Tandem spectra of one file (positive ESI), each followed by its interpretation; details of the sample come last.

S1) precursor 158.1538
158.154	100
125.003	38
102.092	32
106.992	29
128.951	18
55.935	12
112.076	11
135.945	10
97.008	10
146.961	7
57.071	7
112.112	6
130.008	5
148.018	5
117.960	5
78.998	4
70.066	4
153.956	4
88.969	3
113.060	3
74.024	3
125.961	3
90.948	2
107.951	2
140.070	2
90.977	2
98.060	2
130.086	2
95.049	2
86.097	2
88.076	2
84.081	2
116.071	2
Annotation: Tentative composition C9H20NO+. RT = 4.8 min

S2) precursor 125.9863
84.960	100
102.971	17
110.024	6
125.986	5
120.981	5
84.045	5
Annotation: Reads as calcium adduct ion (CaC3H4NO2+). Confidence 0.65. RT = 4.7 min

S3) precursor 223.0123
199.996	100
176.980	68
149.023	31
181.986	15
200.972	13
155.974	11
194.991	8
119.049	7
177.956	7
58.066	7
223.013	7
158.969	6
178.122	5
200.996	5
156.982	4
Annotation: Likely inorganic or metal-containing ion. A better scan would help confirm this. Confidence 0.78. RT = 4.8 min

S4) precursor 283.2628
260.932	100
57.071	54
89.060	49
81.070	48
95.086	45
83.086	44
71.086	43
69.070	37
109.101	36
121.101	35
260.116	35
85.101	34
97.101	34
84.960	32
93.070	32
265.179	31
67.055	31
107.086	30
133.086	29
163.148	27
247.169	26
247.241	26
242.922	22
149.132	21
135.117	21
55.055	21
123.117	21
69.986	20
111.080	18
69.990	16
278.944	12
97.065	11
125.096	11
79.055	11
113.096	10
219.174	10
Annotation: Composition C18H35O2+; not identified further. Class: Fatty Acyls. Confidence 1.00. RT = 4.8 min.
Peak assignments: 55.055: C4H7+ | 57.071: C4H9+ | 67.055: C5H7+ | 69.070: C5H9+ | 71.086: C5H11+ | 79.055: C6H7+ | 81.070: C6H9+ | 83.086: C6H11+ | 85.101: C6H13+ | 93.070: C7H9+ | 95.086: C7H11+ | 97.065: C6H9O+ | 97.101: C7H13+ | 107.086: C8H11+ | 109.101: C8H13+ | 111.080: C7H11O+ | 113.096: C7H13O+ | 121.101: C9H13+ | 123.117: C9H15+ | 125.096: C8H13O+ | 135.117: C10H15+ | 149.132: C11H17+ | 247.241: C18H31+ loss of 2 H2O

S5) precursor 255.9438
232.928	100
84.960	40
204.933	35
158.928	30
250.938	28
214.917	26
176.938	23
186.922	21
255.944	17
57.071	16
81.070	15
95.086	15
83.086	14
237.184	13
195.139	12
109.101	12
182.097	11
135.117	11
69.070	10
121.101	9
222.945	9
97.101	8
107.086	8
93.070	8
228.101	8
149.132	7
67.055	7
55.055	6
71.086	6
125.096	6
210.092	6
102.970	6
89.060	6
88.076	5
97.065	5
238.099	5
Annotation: Likely inorganic or metal-containing ion. A better scan would help confirm this. Confidence 0.78. RT = 4.7 min

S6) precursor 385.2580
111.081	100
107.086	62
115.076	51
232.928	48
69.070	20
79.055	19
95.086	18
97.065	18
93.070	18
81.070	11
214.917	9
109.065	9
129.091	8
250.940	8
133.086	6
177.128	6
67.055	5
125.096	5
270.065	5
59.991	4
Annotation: Tentative composition C21H37O6+. Confidence 0.51. RT = 4.8 min.
Peak assignments: 67.055: C5H7+ | 69.070: C5H9+ | 79.055: C6H7+ | 81.070: C6H9+ | 93.070: C7H9+ | 95.086: C7H11+ | 97.065: C6H9O+ | 107.086: C8H11+ | 109.065: C7H9O+ | 111.081: C7H11O+ | 115.076: C6H11O2+ | 125.096: C8H13O+ | 129.091: C7H13O2+ | 177.128: C12H17O+

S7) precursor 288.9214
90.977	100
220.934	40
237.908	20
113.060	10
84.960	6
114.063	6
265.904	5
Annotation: Likely inorganic or metal-containing ion. Confidence 0.80. RT = 4.7 min

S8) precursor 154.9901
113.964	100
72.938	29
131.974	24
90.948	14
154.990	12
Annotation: Likely inorganic or metal-containing ion. Confidence 0.80. RT = 4.7 min

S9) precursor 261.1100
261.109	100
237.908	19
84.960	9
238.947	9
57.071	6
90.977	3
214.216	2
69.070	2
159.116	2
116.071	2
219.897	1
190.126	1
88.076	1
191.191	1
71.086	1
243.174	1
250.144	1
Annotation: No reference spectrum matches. No formula scored well. Small ions: 116.071 C5H10NO2+, 88.076 C4H10NO+, 71.086 C5H11+, 69.070 C5H9+, 57.071 C4H9+. RT = 4.7 min

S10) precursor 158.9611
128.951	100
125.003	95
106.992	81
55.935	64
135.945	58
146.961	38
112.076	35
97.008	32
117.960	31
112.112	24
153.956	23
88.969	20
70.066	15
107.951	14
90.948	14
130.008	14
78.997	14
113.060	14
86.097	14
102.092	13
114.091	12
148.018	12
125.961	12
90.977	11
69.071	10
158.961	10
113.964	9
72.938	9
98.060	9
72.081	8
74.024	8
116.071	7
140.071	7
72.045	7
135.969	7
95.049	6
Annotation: Reads as iron adduct ion (FeC3H5NO3+). Confidence 0.95. RT = 4.7 min

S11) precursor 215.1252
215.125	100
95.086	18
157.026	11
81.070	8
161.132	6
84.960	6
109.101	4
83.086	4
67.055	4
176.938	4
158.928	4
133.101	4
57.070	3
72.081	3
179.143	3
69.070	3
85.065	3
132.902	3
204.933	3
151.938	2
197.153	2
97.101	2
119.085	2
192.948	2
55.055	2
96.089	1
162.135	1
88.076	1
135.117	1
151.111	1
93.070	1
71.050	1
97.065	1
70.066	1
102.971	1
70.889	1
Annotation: Tentative composition C9H20NaO4+. This spectrum alone may not be enough to confirm it. RT = 4.7 min

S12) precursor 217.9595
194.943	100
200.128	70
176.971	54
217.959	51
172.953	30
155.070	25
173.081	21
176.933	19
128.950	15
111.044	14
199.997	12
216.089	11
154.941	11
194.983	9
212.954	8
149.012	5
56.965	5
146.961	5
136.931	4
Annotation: Likely inorganic or metal-containing ion. Confidence 0.80. RT = 4.6 min

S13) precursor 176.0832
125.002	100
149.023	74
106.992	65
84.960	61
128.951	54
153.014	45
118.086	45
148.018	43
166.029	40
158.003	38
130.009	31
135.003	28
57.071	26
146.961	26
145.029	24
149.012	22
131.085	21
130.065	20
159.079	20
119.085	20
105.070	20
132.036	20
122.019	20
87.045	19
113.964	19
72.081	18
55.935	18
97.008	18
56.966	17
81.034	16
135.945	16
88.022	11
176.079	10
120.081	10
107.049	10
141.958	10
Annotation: Reads as calcium adduct ion (CaC5H16N2O2+). Confidence 0.56. RT = 4.7 min

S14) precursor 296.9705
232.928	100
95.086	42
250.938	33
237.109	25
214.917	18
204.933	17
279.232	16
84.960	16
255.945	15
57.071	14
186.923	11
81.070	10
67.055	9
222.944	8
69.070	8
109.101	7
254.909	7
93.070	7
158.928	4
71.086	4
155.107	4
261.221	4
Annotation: Likely inorganic or metal-containing ion. A better scan would help confirm this. Confidence 0.78. RT = 4.7 min

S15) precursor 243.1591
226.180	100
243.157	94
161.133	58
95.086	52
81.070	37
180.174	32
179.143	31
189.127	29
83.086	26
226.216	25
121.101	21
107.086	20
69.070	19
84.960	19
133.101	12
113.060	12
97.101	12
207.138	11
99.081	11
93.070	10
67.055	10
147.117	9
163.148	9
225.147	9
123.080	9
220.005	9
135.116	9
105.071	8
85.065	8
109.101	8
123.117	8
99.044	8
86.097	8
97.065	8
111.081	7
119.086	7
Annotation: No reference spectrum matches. No formula scored well. Precursor loses 2 H2O to 207.138, 3 H2O to 189.127, CH2O2 + H2O to 179.143, C6H10O4 to 97.101. Small ions: 163.148 C12H19+, 123.117 C9H15+, 121.101 C9H13+, 109.101 C8H13+, 107.086 C8H11+, 99.081 C6H11O+, 99.044 C5H7O2+, 97.101 C7H13+, 97.065 C6H9O+, 95.086 C7H11+, 93.070 C7H9+, 86.097 C5H12N+, 85.065 C5H9O+, 83.086 C6H11+, 81.070 C6H9+, 69.070 C5H9+, 67.055 C5H7+. RT = 4.7 min

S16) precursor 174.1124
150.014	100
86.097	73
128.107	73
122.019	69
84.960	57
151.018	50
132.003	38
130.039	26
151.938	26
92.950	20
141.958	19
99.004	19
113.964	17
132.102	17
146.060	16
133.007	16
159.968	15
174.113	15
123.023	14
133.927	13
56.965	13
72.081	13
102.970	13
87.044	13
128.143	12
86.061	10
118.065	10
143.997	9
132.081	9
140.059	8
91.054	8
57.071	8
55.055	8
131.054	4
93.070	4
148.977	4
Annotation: Ion C8H16NO3+, likely [M+H]+ of C8H15NO3; structure open. Some main peaks are unassigned, so the spectrum may be mixed. RT = 4.8 min

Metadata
Acquired on: Q Exactive
Run type: standard
Method: C18 positive ESI Q Exactive Plus
Dataset: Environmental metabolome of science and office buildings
